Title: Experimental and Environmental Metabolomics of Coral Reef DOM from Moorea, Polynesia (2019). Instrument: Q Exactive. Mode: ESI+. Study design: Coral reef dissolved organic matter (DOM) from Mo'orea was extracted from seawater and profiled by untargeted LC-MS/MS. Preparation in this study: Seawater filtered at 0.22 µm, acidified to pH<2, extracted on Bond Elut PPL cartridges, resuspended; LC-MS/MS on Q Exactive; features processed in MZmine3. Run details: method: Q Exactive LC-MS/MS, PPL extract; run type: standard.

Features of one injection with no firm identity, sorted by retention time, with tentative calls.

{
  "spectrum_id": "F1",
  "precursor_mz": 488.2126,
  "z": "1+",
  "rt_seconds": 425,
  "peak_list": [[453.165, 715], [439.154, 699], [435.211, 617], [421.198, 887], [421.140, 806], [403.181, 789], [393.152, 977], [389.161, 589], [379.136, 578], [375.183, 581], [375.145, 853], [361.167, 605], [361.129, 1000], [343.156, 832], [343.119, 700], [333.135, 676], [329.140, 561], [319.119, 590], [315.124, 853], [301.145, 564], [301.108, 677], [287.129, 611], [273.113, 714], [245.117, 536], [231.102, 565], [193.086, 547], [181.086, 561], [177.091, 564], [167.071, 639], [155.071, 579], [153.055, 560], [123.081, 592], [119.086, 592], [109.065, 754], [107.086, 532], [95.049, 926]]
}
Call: The ion is C22H34NO11+.

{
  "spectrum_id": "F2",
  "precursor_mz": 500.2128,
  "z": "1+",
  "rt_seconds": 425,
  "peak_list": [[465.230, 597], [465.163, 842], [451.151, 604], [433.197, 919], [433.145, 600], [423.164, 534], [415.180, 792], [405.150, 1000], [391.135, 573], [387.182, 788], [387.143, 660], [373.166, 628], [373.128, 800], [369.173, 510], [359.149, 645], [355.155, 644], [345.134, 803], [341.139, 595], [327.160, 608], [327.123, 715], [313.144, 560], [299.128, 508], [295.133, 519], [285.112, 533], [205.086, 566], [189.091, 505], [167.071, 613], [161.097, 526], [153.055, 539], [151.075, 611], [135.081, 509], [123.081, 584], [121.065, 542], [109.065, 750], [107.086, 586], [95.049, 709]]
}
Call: Best ion formula, uncertain: C23H34NO11+. Estimated probability 0.57.
Possible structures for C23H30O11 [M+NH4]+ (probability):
- COC(=O)C12OCC34C(CC5C(C)CC(=O)C(O)C5(C)C3C(O)C1O)OC(=O)C(OC(C)=O)C24 20%
- COC(=O)C12OCC34C(CC5C(C)=CC(O)C(O)C5(C)C3C(O)C1O)OC(=O)C(OC(C)=O)C24 3%
- other 77%
Assigned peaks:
- 95.049 = C6H7O+
- 107.086 = C8H11+
- 109.065 = C7H9O+
- 121.065 = C8H9O+
- 123.081 = C8H11O+
- 135.081 = C9H11O+
- 151.075 = C9H11O2+
- 153.055 = C8H9O3+
- 161.097 = C11H13O+
- 167.071 = C9H11O3+
- 189.091 = C12H13O2+
- 205.086 = C12H13O3+
- 327.160 = C20H23O4+ (C3H11NO7 lost)
- 341.139 = C20H21O5+ (C3H13NO6 lost)
- 355.155 = C21H23O5+ (C2H11NO6 lost)
- 359.149 = C20H23O6+ (C3H11NO5 lost)
- 373.128 = C20H21O7+ (C3H13NO4 lost)
- 387.143 = C21H23O7+ (C2H11NO4 lost)
- 387.182 = C22H27O6+ (CH7NO5 lost)
- 423.164 = C21H27O9+ (C2H7NO2 lost)

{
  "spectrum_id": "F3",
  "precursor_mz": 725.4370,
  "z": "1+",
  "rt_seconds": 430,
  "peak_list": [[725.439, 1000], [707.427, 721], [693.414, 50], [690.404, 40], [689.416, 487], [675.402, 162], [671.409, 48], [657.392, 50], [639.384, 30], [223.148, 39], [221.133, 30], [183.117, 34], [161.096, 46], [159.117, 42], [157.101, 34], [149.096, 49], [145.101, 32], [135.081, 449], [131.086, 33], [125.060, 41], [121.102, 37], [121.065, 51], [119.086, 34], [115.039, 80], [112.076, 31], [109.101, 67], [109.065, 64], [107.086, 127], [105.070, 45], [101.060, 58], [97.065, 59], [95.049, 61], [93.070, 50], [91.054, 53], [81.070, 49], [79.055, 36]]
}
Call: Neutral losses: H2O to 707.427, 2 H2O to 689.416. Small ions: 159.117 C12H15+, 149.096 C10H13O+, 135.081 C9H11O+, 125.060 C7H9O2+, 121.102 C9H13+, 121.065 C8H9O+, 115.039 C5H7O3+, 109.101 C8H13+, 109.065 C7H9O+, 107.086 C8H11+, 105.070 C8H9+, 101.060 C5H9O2+, 97.065 C6H9O+, 95.049 C6H7O+, 93.070 C7H9+, 91.054 C7H7+, 81.070 C6H9+. Formula candidates: C44H62NaO7+ 0.39. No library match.

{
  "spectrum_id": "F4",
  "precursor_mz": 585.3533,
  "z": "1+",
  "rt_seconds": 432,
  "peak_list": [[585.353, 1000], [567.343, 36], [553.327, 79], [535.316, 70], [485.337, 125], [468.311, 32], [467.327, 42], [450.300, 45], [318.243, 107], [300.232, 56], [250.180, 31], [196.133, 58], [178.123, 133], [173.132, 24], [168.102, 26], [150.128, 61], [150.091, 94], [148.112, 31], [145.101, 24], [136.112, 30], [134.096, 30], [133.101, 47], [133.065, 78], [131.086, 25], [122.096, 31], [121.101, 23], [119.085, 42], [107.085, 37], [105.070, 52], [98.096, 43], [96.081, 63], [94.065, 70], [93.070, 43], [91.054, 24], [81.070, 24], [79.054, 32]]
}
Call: Likely formula C33H48N2O7 ([M+H]+, ion C33H49N2O7+). Estimated probability 0.85.
Assigned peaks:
- 79.054 = C6H7+
- 81.070 = C6H9+
- 91.054 = C7H7+
- 93.070 = C7H9+
- 94.065 = C6H8N+
- 96.081 = C6H10N+
- 98.096 = C6H12N+
- 105.070 = C8H9+
- 107.085 = C8H11+
- 119.085 = C9H11+
- 121.101 = C9H13+
- 122.096 = C8H12N+
- 131.086 = C10H11+
- 133.065 = C9H9O+
- 133.101 = C10H13+
- 134.096 = C9H12N+
- 136.112 = C9H14N+
- 145.101 = C11H13+
- 148.112 = C10H14N+
- 150.091 = C9H12NO+
- 150.128 = C10H16N+
- 168.102 = C9H14NO2+
- 173.132 = C13H17+
- 178.123 = C11H16NO+
- 196.133 = C11H18NO2+
- 250.180 = C15H24NO2+
- 300.232 = C20H30NO+
- 318.243 = C20H32NO2+
- 450.300 = C29H40NO3+ (C4H9NO4 lost)
- 467.327 = C29H43N2O3+ (C4H6O4 lost)
- 468.311 = C29H42NO4+ (C4H7NO3 lost)
- 485.337 = C29H45N2O4+ (C4H4O3 lost)
- 535.316 = C32H43N2O5+ (CH6O2 lost)
- 553.327 = C32H45N2O6+ (CH4O lost)
- 567.343 = C33H47N2O6+ (H2O lost)
- 585.353 = C33H49N2O7+ (precursor)

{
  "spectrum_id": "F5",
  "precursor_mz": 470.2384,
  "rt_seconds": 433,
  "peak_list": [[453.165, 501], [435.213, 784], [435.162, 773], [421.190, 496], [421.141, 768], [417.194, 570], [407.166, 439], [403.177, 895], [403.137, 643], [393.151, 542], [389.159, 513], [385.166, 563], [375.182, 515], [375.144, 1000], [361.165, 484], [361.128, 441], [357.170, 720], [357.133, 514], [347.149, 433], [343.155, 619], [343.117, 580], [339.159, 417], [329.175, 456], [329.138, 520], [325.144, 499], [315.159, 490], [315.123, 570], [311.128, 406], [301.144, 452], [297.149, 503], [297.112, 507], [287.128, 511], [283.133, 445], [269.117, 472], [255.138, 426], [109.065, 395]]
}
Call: Likely formula C23H32O9 ([M+NH4]+, ion C23H36NO9+).

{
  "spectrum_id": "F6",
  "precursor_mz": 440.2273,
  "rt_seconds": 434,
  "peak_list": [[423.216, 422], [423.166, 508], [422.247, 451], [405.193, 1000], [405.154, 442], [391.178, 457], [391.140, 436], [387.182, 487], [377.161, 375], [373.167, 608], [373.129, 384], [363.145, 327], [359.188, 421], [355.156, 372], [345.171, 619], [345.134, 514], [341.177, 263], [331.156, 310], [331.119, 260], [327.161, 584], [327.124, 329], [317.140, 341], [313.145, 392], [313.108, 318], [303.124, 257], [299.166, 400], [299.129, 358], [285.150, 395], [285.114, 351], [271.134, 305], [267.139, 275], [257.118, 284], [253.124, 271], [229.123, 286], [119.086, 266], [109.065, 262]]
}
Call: Likely formula C22H30O8 ([M+NH4]+, ion C22H34NO8+).

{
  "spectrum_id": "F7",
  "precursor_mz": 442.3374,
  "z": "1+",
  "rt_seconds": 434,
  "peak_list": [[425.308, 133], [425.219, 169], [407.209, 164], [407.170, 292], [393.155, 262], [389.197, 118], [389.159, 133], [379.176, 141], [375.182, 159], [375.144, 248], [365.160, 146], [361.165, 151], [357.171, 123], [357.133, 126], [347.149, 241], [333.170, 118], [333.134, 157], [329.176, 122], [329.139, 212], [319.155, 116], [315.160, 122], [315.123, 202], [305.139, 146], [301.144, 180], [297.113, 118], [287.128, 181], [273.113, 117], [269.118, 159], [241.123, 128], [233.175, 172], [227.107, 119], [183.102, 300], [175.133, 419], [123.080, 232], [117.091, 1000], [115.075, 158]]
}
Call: [M+NH4]+ of C21H44O8; probably PPG (7), CC(O)COC(C)COC(C)COC(C)COC(C)COC(C)COC(C)CO or a near isomer. Some main peaks are unassigned, so the spectrum may be mixed.

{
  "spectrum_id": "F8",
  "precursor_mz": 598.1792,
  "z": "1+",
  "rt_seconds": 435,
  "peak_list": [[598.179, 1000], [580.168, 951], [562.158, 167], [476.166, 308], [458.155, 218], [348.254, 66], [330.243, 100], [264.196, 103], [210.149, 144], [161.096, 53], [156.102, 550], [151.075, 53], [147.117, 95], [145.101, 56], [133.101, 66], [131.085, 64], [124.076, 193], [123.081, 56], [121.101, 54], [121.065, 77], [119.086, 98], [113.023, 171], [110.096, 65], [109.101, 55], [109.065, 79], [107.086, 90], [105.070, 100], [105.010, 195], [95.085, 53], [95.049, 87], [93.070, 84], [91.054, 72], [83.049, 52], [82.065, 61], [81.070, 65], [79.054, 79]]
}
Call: Neutral losses: H2O to 580.168, 2 H2O to 562.158. Small ions: 156.102 C8H14NO2+, 147.117 C11H15+, 145.101 C11H13+, 133.101 C10H13+, 131.085 C10H11+, 124.076 C7H10NO+, 123.081 C8H11O+, 121.101 C9H13+, 121.065 C8H9O+, 119.086 C9H11+, 113.023 C5H5O3+, 110.096 C7H12N+, 109.101 C8H13+, 109.065 C7H9O+, 107.086 C8H11+, 105.070 C8H9+, 95.085 C7H11+, 95.049 C6H7O+, 93.070 C7H9+, 91.054 C7H7+, 83.049 C5H7O+, 82.065 C5H8N+, 81.070 C6H9+, 79.054 C6H7+. Formula candidates: C27H33KN3O10+ 0.21. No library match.

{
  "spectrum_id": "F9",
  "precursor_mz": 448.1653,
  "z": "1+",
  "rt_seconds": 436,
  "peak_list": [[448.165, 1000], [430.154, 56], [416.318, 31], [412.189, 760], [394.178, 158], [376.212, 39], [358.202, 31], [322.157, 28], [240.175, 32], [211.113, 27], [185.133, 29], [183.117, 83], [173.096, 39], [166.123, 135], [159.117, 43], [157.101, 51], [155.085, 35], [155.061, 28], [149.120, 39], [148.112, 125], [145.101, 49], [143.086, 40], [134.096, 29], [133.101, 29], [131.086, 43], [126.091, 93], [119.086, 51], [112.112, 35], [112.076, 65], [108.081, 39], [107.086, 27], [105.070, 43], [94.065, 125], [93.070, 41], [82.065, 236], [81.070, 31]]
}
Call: Neutral losses: HCl to 412.189. Small ions: 173.096 C12H13O+, 166.123 C10H16NO+, 159.117 C12H15+, 157.101 C12H13+, 148.112 C10H14N+, 145.101 C11H13+, 143.086 C11H11+, 131.086 C10H11+, 126.091 C7H12NO+, 119.086 C9H11+, 112.076 C6H10NO+, 108.081 C7H10N+, 105.070 C8H9+, 94.065 C6H8N+, 93.070 C7H9+, 82.065 C5H8N+. Formula candidates: C21H32Cl2NO5+ 0.13. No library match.

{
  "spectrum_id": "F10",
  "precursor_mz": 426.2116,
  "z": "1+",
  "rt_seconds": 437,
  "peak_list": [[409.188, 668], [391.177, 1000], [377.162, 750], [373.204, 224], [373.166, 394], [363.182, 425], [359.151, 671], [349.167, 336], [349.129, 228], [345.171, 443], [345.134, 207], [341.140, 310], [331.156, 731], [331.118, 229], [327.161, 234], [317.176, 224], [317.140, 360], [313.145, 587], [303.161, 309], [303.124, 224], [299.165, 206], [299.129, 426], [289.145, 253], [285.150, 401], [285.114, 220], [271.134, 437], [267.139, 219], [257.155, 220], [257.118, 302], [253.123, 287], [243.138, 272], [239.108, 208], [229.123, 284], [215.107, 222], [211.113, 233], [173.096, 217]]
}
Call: Likely formula C21H28O8 ([M+NH4]+, ion C21H32NO8+).

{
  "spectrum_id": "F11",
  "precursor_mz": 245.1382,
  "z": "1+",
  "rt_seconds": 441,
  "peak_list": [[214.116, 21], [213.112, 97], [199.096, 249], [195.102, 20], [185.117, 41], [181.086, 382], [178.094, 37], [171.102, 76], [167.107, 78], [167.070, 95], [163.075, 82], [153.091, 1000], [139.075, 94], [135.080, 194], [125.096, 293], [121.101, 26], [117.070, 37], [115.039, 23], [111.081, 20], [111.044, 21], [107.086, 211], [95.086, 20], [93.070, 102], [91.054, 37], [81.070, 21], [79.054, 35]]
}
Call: [M+H]+ of C12H20O5; a weak lead is dimethyl 4-oxodecanedioate, COC(=O)CCCCCC(=O)CCC(=O)OC or something close to it. Estimated probability 0.52.
Possible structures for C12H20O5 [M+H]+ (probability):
- dimethyl 4-oxodecanedioate, COC(=O)CCCCCC(=O)CCC(=O)OC 38%
- dimethyl 5-oxodecanedioate, COC(=O)CCCCC(=O)CCCC(=O)OC 4%
- dimethyl 2-(3-oxobutyl)hexanedioate, COC(=O)CCCC(CCC(C)=O)C(=O)OC 3%
- other 55%
Assigned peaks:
- 93.070 = C7H9+ (C5H12O5 lost)
- 107.086 = C8H11+ (C4H10O5 lost)
- 125.096 = C8H13O+ (C4H8O4 lost)
- 135.080 = C9H11O+ (C3H10O4 lost)
- 139.075 = C8H11O2+ (C4H10O3 lost)
- 153.091 = C9H13O2+ (C3H8O3 lost)
- 163.075 = C10H11O2+ (C2H10O3 lost)
- 167.070 = C9H11O3+ (C3H10O2 lost)
- 167.107 = C10H15O2+ (C2H6O3 lost)
- 171.102 = C9H15O3+ (C3H6O2 lost)
- 181.086 = C10H13O3+ (C2H8O2 lost)
- 185.117 = C10H17O3+ (C2H4O2 lost)
- 199.096 = C10H15O4+ (C2H6O lost)
- 213.112 = C11H17O4+ (CH4O lost)

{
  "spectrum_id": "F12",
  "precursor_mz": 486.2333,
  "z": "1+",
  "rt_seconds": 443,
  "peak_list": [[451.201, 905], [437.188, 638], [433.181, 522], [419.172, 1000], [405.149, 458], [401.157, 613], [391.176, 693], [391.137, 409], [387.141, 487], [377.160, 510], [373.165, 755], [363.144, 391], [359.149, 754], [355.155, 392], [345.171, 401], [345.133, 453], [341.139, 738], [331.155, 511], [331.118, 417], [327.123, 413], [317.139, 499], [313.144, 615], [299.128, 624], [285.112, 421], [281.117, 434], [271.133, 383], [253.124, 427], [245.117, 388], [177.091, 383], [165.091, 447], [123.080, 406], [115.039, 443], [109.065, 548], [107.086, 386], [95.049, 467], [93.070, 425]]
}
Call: Likely formula C23H32O10 ([M+NH4]+, ion C23H36NO10+).

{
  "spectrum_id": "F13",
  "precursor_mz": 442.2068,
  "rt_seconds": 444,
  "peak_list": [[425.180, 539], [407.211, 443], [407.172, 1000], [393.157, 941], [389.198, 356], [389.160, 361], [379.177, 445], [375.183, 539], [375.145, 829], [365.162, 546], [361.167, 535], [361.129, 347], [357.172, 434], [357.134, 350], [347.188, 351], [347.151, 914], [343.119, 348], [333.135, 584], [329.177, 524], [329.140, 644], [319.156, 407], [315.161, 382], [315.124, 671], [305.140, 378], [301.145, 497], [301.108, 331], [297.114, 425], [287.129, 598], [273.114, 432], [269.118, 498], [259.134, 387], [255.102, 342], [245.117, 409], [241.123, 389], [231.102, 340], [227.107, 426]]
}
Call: The ion is C21H32NO9+.

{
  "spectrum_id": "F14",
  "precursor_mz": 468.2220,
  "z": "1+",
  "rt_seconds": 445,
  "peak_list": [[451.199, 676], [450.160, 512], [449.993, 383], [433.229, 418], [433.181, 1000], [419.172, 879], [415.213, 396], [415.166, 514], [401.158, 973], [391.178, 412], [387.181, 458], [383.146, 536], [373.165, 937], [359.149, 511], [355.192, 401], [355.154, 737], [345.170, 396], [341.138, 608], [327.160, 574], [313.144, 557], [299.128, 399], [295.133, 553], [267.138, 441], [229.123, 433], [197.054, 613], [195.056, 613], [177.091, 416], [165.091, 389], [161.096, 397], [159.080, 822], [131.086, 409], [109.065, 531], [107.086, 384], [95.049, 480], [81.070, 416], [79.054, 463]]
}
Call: Likely formula C23H30O9 ([M+NH4]+, ion C23H34NO9+). Estimated probability 0.96.
Assigned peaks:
- 79.054 = C6H7+
- 81.070 = C6H9+
- 95.049 = C6H7O+
- 107.086 = C8H11+
- 109.065 = C7H9O+
- 131.086 = C10H11+
- 159.080 = C11H11O+
- 161.096 = C11H13O+
- 165.091 = C10H13O2+
- 177.091 = C11H13O2+
- 229.123 = C15H17O2+
- 327.160 = C20H23O4+ (C3H11NO5 lost)
- 341.138 = C20H21O5+ (C3H13NO4 lost)
- 345.170 = C20H25O5+ (C3H9NO4 lost)
- 355.154 = C21H23O5+ (C2H11NO4 lost)
- 355.192 = C22H27O4+ (CH7NO5 lost)
- 359.149 = C20H23O6+ (C3H11NO3 lost)
- 373.165 = C21H25O6+ (C2H9NO3 lost)
- 387.181 = C22H27O6+ (CH7NO3 lost)

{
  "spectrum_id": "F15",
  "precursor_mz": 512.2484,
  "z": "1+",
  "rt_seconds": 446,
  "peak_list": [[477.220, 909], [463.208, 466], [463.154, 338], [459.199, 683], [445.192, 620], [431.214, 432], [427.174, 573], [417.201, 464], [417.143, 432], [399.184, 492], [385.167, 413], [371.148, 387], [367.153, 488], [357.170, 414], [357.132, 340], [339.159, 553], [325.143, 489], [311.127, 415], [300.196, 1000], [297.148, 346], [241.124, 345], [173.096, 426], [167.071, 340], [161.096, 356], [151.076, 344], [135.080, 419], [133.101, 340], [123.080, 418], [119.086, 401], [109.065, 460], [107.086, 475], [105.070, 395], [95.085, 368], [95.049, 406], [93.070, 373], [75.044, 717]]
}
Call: The ion is C25H38NO10+. A better scan would help confirm this. Estimated probability 0.96.
Assigned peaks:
- 75.044 = C3H7O2+
- 93.070 = C7H9+
- 95.049 = C6H7O+
- 95.085 = C7H11+
- 105.070 = C8H9+
- 107.086 = C8H11+
- 109.065 = C7H9O+
- 119.086 = C9H11+
- 123.080 = C8H11O+
- 133.101 = C10H13+
- 135.080 = C9H11O+
- 151.076 = C9H11O2+
- 161.096 = C11H13O+
- 167.071 = C9H11O3+
- 173.096 = C12H13O+
- 300.196 = C19H26NO2+
- 367.153 = C22H23O5+ (C3H15NO5 lost)
- 417.201 = C19H31NO9+•
- 431.214 = C20H33NO9+•
